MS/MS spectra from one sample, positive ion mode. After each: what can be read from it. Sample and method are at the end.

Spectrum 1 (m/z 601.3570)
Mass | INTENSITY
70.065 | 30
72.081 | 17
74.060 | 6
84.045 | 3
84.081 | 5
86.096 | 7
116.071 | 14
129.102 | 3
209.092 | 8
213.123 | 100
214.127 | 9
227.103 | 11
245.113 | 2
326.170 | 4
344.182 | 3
Ion formula probably C27H49N6O9+. It comes off at 110 s.
Peaks: 70.065 = C4H8N+; 72.081 = C4H10N+; 74.060 = C3H8NO+; 84.081 = C5H10N+; 86.096 = C5H12N+; 116.071 = C5H10NO2+; 209.092 = C10H13N2O3+; 213.123 = C10H17N2O3+; 326.170 = C15H24N3O5+

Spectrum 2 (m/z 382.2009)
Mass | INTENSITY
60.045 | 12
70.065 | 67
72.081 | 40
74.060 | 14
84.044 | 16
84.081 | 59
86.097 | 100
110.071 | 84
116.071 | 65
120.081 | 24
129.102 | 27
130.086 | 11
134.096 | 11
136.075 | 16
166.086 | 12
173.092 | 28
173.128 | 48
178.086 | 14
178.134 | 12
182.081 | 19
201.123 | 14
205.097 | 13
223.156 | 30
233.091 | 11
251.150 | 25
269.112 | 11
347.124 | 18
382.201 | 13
Low-mass fragments fit 134.096 C9H12N+, 120.081 C8H10N+, 116.071 C5H10NO2+, 86.097 C5H12N+, 84.081 C5H10N+, 84.044 C4H6NO+, 74.060 C3H8NO+, 72.081 C4H10N+, 70.065 C4H8N+, 60.045 C2H6NO+. Possible markers: 120.081 (phenylalanine immonium), 86.097 (leucine or isoleucine immonium), 84.081 (lysine or pipecolate immonium). It comes off at 105 s.

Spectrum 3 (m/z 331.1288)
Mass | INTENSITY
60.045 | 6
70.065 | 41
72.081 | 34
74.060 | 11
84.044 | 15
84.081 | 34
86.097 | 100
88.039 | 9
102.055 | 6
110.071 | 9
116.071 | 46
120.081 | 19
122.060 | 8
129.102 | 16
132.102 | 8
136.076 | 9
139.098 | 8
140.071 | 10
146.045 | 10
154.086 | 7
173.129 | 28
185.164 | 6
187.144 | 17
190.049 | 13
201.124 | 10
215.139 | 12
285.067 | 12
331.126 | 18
Low-mass fragments fit 120.081 C8H10N+, 116.071 C5H10NO2+, 102.055 C4H8NO2+, 88.039 C3H6NO2+, 86.097 C5H12N+, 84.081 C5H10N+, 84.044 C4H6NO+, 74.060 C3H8NO+, 72.081 C4H10N+, 70.065 C4H8N+, 60.045 C2H6NO+. Possible markers: 120.081 (phenylalanine immonium), 86.097 (leucine or isoleucine immonium), 84.081 (lysine or pipecolate immonium). It comes off at 112 s.

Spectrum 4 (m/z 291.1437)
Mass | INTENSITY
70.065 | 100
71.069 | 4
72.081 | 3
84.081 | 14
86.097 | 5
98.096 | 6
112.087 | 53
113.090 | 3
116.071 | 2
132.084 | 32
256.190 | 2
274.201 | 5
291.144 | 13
Low-mass fragments fit 98.096 C6H12N+, 86.097 C5H12N+, 84.081 C5H10N+, 70.065 C4H8N+. Possible markers: 70.065 (proline immonium). It comes off at 112 s.

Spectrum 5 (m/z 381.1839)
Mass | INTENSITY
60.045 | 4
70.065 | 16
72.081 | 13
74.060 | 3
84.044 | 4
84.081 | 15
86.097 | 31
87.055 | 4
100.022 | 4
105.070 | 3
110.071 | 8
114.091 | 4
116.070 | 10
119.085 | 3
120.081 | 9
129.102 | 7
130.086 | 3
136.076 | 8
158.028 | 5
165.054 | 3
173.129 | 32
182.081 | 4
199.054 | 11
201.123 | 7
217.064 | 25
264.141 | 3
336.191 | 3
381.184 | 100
Tentative formulas, best first: C19H29N2O4S+ (95% of fragment height). Low-mass fragments fit 120.081 C8H10N+, 119.085 C9H11+, 116.070 C5H10NO2+, 105.070 C8H9+, 87.055 C3H7N2O+, 86.097 C5H12N+, 84.081 C5H10N+, 84.044 C4H6NO+, 74.060 C3H8NO+, 72.081 C4H10N+, 70.065 C4H8N+, 60.045 C2H6NO+. Possible markers: 120.081 (phenylalanine immonium), 86.097 (leucine or isoleucine immonium), 84.081 (lysine or pipecolate immonium). It comes off at 112 s.

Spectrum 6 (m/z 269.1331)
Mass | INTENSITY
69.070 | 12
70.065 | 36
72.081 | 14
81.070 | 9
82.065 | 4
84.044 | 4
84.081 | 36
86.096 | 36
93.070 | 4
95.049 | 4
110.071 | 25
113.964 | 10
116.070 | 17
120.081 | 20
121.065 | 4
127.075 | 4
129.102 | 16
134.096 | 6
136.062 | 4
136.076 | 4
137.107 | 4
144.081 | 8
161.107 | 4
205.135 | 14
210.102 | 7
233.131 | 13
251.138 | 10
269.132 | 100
Low-mass fragments fit 137.107 C8H13N2+, 134.096 C9H12N+, 120.081 C8H10N+, 116.070 C5H10NO2+, 93.070 C7H9+, 86.096 C5H12N+, 84.081 C5H10N+, 84.044 C4H6NO+, 82.065 C5H8N+, 81.070 C6H9+, 72.081 C4H10N+, 70.065 C4H8N+, 69.070 C5H9+. Possible markers: 120.081 (phenylalanine immonium), 86.096 (leucine or isoleucine immonium), 84.081 (lysine or pipecolate immonium). It comes off at 110 s.

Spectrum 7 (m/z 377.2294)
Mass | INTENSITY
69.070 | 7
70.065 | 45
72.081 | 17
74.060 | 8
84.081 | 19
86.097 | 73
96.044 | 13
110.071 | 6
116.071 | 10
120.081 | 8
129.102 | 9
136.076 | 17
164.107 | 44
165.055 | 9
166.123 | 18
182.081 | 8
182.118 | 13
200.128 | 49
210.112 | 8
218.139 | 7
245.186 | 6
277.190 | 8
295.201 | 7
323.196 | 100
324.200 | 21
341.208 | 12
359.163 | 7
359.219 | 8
Ion C17H33N2O7+, likely [M+H]+ of C17H32N2O7; structure open. It comes off at 107 s.
Peaks: 69.070 = C5H9+; 70.065 = C4H8N+; 72.081 = C4H10N+; 74.060 = C3H8NO+; 84.081 = C5H10N+; 86.097 = C5H12N+; 96.044 = C5H6NO+; 116.071 = C5H10NO2+; 120.081 = C8H10N+; 129.102 = C6H13N2O+; 136.076 = C8H10NO+; 164.107 = C10H14NO+; 165.055 = C9H9O3+; 166.123 = C10H16NO+; 182.081 = C9H12NO3+; 182.118 = C10H16NO2+; 200.128 = C10H18NO3+; 218.139 = C10H20NO4+; 245.186 = C12H25N2O3+; 277.190 = C16H25N2O2+; 295.201 = C16H27N2O3+ (CH6O4 lost); 323.196 = C17H27N2O4+ (3 H2O lost); 341.208 = C17H29N2O5+ (2 H2O lost); 359.219 = C17H31N2O6+ (H2O lost)

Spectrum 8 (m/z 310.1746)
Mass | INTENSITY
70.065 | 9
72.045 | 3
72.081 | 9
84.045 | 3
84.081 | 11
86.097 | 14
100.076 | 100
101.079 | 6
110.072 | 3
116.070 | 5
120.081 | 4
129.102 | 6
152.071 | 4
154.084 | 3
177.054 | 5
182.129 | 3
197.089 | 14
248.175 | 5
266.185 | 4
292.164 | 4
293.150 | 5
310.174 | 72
Ion formula probably C13H25N3NaO4+. It comes off at 108 s.
Peaks: 70.065 = C4H8N+; 72.081 = C4H10N+; 84.081 = C5H10N+; 86.097 = C5H12N+; 100.076 = C5H10NO+; 116.070 = C5H10NO2+; 129.102 = C6H13N2O+; 152.071 = C8H10NO2+; 197.089 = C7H14N2NaO3+; 310.174 = C13H25N3NaO4+ (precursor)

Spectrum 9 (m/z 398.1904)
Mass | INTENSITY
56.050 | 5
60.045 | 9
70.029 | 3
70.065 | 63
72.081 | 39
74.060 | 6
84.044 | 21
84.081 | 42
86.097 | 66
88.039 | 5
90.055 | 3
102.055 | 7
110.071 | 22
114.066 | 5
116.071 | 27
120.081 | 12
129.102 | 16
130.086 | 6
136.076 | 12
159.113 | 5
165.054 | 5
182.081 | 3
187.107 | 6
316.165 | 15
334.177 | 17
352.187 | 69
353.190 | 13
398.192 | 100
Ion formula probably C18H28N3O7+. It comes off at 111 s.
Peaks: 56.050 = C3H6N+; 60.045 = C2H6NO+; 70.029 = C3H4NO+; 70.065 = C4H8N+; 72.081 = C4H10N+; 74.060 = C3H8NO+; 84.044 = C4H6NO+; 84.081 = C5H10N+; 86.097 = C5H12N+; 88.039 = C3H6NO2+; 90.055 = C3H8NO2+; 102.055 = C4H8NO2+; 110.071 = C5H8N3+; 114.066 = C4H8N3O+; 116.071 = C5H10NO2+; 120.081 = C8H10N+; 129.102 = C6H13N2O+; 130.086 = C6H12NO2+; 136.076 = C8H10NO+; 159.113 = C7H15N2O2+; 165.054 = C9H9O3+; 182.081 = C9H12NO3+; 187.107 = C8H15N2O3+; 316.165 = C17H22N3O3+ (CH6O4 lost); 334.177 = C17H24N3O4+ (CH2O2 + H2O lost); 352.187 = C17H26N3O5+ (CH2O2 lost); 398.192 = C18H28N3O7+ (precursor)

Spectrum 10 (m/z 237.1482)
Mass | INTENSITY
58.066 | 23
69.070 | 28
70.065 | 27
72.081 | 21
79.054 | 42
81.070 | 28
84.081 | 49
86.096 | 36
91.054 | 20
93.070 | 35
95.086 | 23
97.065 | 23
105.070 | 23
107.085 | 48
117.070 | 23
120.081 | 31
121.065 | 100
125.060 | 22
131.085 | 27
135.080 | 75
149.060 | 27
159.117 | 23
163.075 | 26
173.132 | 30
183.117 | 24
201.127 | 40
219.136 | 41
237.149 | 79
Precursor loses 2 H2O to 201.127, 3 H2O to 183.117, CH2O2 + H2O to 173.132. Low-mass fragments fit 173.132 C13H17+, 159.117 C12H15+, 131.085 C10H11+, 117.070 C9H9+, 107.085 C8H11+, 105.070 C8H9+, 95.086 C7H11+, 93.070 C7H9+, 91.054 C7H7+, 86.096 C5H12N+, 84.081 C5H10N+, 81.070 C6H9+, 79.054 C6H7+, 72.081 C4H10N+, 70.065 C4H8N+, 69.070 C5H9+, 58.066 C3H8N+. Possible markers: 91.054 (benzyl or tropylium), 86.096 (leucine or isoleucine immonium), 84.081 (lysine or pipecolate immonium). It comes off at 112 s.

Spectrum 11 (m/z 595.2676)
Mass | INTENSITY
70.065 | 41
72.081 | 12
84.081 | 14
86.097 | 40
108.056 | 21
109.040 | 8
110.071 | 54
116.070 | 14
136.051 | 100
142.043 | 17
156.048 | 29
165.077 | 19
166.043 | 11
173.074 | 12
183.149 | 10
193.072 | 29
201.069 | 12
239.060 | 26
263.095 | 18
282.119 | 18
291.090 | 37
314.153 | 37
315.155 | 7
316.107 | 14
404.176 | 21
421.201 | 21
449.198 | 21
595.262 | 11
Low-mass fragments fit 116.070 C5H10NO2+, 86.097 C5H12N+, 84.081 C5H10N+, 72.081 C4H10N+, 70.065 C4H8N+. Possible markers: 86.097 (leucine or isoleucine immonium), 70.065 (proline immonium). It comes off at 106 s.

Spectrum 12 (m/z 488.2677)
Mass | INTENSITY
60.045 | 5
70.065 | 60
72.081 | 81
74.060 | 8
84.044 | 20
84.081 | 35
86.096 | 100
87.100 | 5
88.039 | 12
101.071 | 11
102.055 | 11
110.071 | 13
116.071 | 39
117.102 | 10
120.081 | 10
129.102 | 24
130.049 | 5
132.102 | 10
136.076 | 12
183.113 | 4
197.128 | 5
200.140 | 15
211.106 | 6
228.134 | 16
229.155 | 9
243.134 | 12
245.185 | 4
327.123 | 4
Ion C21H38N5O8+, likely [M+H]+ of C21H37N5O8; structure open. A better scan would help confirm this. It comes off at 106 s.
Ranked candidates for C21H37N5O8 [M+H]+: CC(C)CC(NC(=O)C(CCC(=O)O)NC(=O)C(CCC(N)=O)NC(=O)C(N)C(C)C)C(=O)O (in silico) (7%); CCC(C)C(NC(=O)C(CCC(=O)O)NC(=O)C(CCC(N)=O)NC(=O)C(N)C(C)C)C(=O)O (in silico) (3%); none of these (90%)
Peaks: 60.045 = C2H6NO+; 70.065 = C4H8N+; 72.081 = C4H10N+; 74.060 = C3H8NO+; 84.044 = C4H6NO+; 84.081 = C5H10N+; 86.096 = C5H12N+; 88.039 = C3H6NO2+; 101.071 = C4H9N2O+; 102.055 = C4H8NO2+; 110.071 = C5H8N3+; 116.071 = C5H10NO2+; 117.102 = C5H13N2O+; 120.081 = C8H10N+; 129.102 = C6H13N2O+; 130.049 = C5H8NO3+; 132.102 = C6H14NO2+; 136.076 = C8H10NO+; 183.113 = C9H15N2O2+; 197.128 = C10H17N2O2+; 200.140 = C9H18N3O2+; 228.134 = C10H18N3O3+; 229.155 = C11H21N2O3+; 243.134 = C11H19N2O4+; 245.185 = C12H25N2O3+

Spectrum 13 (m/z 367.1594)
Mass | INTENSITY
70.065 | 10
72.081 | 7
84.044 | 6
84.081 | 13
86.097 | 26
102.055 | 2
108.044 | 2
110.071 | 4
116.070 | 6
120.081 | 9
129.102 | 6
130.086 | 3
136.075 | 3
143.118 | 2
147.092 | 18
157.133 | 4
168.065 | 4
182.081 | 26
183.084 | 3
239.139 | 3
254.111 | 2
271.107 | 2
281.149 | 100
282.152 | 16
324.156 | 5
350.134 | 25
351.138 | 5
Ion formula probably C16H23N4O6+. A better scan would help confirm this. It comes off at 109 s.
Peaks: 70.065 = C4H8N+; 72.081 = C4H10N+; 84.044 = C4H6NO+; 84.081 = C5H10N+; 86.097 = C5H12N+; 116.070 = C5H10NO2+; 120.081 = C8H10N+; 129.102 = C6H13N2O+; 147.092 = C9H11N2+; 157.133 = C8H17N2O+; 168.065 = C8H10NO3+; 182.081 = C9H12NO3+; 281.149 = C14H21N2O4+ (C2H2N2O2 lost); 324.156 = C15H22N3O5+ (HNCO lost); 350.134 = C16H20N3O6+ (NH3 lost)

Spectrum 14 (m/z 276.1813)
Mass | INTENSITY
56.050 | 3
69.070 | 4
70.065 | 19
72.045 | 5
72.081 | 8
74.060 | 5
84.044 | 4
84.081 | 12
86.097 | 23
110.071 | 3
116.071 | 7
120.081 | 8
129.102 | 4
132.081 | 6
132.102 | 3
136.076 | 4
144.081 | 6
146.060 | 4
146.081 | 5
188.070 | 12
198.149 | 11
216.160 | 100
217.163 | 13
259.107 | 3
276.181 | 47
Ion C13H26NO5+, likely [M+H]+ of C13H25NO5; structure open. It comes off at 110 s.
Peaks: 70.065 = C4H8N+; 72.045 = C3H6NO+; 72.081 = C4H10N+; 74.060 = C3H8NO+; 84.081 = C5H10N+; 86.097 = C5H12N+; 116.071 = C5H10NO2+; 120.081 = C8H10N+; 132.081 = C9H10N+; 144.081 = C10H10N+; 146.060 = C9H8NO+; 146.081 = C6H12NO3+; 198.149 = C11H20NO2+ (C2H6O3 lost); 216.160 = C11H22NO3+ (C2H4O2 lost); 276.181 = C13H26NO5+ (precursor)

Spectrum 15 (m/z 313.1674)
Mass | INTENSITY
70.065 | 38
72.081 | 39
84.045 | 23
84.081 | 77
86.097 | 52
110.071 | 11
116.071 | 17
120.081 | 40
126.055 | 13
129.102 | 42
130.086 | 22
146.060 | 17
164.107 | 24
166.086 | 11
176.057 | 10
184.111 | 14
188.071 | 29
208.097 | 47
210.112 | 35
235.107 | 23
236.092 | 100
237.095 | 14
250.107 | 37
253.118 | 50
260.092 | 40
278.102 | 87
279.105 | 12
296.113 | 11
Low-mass fragments fit 120.081 C8H10N+, 116.071 C5H10NO2+, 86.097 C5H12N+, 84.081 C5H10N+, 84.045 C4H6NO+, 72.081 C4H10N+, 70.065 C4H8N+. Possible markers: 120.081 (phenylalanine immonium), 86.097 (leucine or isoleucine immonium), 84.081 (lysine or pipecolate immonium). It comes off at 112 s.

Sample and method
Source: Mus musculus
Mass spectrometer: Q Exactive
Study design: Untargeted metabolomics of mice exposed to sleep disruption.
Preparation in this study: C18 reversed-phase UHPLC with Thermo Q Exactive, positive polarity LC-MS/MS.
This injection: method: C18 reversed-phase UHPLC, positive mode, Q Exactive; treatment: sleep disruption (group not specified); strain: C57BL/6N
Study: ONR MouseStudy
Keywords: Sleep disruption
Repository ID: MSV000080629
